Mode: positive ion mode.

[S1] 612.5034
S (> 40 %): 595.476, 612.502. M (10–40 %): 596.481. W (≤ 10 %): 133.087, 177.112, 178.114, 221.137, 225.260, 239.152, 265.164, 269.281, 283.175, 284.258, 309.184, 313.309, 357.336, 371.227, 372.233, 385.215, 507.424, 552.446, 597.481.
Tentatively CCCCCCCCCCCCCCCCOCCOCCOCCOCCOCCOCCOCCOCCO or a related isomer (C32H66O9, [M+NH4]+). RT 8.0 min.
Structure candidates for C32H66O9 [M+NH4]+, most likely first: CCCCCCCCCCCCCCCCOCCOCCOCCOCCOCCOCCOCCOCCO (0.54); something else (0.46)
Fragment ions: 265.164: C12H25O6+; 284.258: C17H34NO2+; 313.309: C20H41O2+; 371.227: C16H35O9+; 507.424: C28H59O7+ (loss of C4H11NO2); 595.476: C32H67O9+ (loss of NH3); 612.502: C32H70NO9+ precursor

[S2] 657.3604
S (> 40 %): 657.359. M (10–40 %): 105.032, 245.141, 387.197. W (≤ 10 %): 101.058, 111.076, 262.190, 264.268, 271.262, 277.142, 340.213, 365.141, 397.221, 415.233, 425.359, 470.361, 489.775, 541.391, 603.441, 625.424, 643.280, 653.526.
Likely formula C35H54O10 ([M+Na]+, ion C35H54NaO10+). Another ion of the same compound would help confirm this. RT 8.0 min.
Fragment ions: 101.058: C5H9O2+; 111.076: C5H12NaO+; 271.262: C17H35O2+; 657.359: C35H54NaO10+ precursor

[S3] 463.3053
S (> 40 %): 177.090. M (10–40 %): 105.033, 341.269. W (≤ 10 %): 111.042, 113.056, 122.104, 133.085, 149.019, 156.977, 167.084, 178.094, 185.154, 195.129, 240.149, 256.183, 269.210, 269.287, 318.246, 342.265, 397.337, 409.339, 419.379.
Likely formula C27H42O6 ([M+H]+, ion C27H43O6+). A better scan would help confirm this. RT 8.1 min.
Fragment ions: 105.033: C7H5O+; 111.042: C6H7O2+; 167.084: C13H11+; 177.090: C11H13O2+; 185.154: C11H21O2+; 269.210: C16H29O3+ (loss of C11H14O3); 341.269: C20H37O4+ (loss of C7H6O2)

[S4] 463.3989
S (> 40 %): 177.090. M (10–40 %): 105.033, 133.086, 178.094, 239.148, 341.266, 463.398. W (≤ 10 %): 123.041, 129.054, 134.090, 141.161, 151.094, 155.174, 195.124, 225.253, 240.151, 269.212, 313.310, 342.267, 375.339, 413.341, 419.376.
Best ion formula, uncertain: C26H55O6+. RT 8.0 min.

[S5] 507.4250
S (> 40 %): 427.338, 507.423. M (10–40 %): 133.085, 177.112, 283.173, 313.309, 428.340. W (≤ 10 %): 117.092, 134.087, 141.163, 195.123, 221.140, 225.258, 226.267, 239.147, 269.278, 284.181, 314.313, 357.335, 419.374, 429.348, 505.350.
Best ion formula, uncertain: C28H59O7+. RT 8.0 min.
Structure candidates for C28H58O7 [M+H]+, most likely first: CCCCCCCCCCCCCCCCOCCOCCOCCOCCOCCOCCO (0.37); something else (0.63)
Fragment ions: 141.163: C10H21+; 195.123: C8H19O5+; 225.258: C16H33+; 239.147: C10H23O6+; 283.173: C12H27O7+; 313.309: C20H41O2+ (loss of C8H18O5); 357.335: C22H45O3+ (loss of C6H14O4); 419.374: C24H51O5+ (loss of C4H8O2); 427.338: C25H47O5+ (loss of C3H12O2); 507.423: C28H59O7+ precursor

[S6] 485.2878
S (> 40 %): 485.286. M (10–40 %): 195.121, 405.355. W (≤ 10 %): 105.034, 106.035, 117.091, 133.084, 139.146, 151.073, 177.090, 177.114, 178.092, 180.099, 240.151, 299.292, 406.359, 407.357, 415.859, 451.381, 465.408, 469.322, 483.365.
The ion is C27H42NaO6+. Another ion of the same compound would help confirm this. RT 8.0 min.

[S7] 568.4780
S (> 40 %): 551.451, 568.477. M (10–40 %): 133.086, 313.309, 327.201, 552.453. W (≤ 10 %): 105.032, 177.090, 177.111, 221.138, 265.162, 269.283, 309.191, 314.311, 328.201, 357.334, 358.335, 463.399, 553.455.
Tentatively CCCCCCCCCCCCCCCCOCCOCCOCCOCCOCCOCCOCCO or a related isomer (C30H62O8, [M+NH4]+). RT 8.0 min.
Structure candidates for C30H62O8 [M+NH4]+, most likely first: CCCCCCCCCCCCCCCCOCCOCCOCCOCCOCCOCCOCCO (0.52); CCCCCCCCC(CCCCCC)COCCOCCOCCOCCOCCOCCOCCO (0.04); something else (0.44)
Fragment ions: 177.090: C11H13O2+; 327.201: C14H31O8+; 551.451: C30H63O8+ (loss of NH3); 568.477: C30H66NO8+ precursor

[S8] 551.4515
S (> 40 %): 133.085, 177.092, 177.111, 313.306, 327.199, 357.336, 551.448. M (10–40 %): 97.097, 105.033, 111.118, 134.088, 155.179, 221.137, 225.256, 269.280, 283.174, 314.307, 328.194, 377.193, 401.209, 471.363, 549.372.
Best ion formula, uncertain: C30H63O8+. RT 8.0 min.
Structure candidates for C30H62O8 [M+H]+, most likely first: CCCCCCCCCCCCCCCCOCCOCCOCCOCCOCCOCCOCCO (0.37); CCCCCCCCC(CCCCCC)COCCOCCOCCOCCOCCOCCOCCO (0.08); CC(C)(C)OCCCCCCCCCCCCCCOCCOCCOCCOCCOCCOCCO (0.05); CCCCCCCCCCCCCCCCCCOC(O)COCCOCCOCCOCCOCCO (0.03); something else (0.47)
Fragment ions: 105.033: C7H5O+; 111.118: C8H15+; 155.179: C11H23+; 177.092: C11H13O2+; 225.256: C16H33+; 269.280: C18H37O+; 283.174: C12H27O7+; 313.306: C20H41O2+; 327.199: C14H31O8+; 357.336: C22H45O3+ (loss of C8H18O5); 471.363: C27H51O6+ (loss of C3H12O2); 551.448: C30H63O8+ precursor

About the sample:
Source: Homo sapiens
Mass spectrometer: maXis
Material: skin swab
Dataset: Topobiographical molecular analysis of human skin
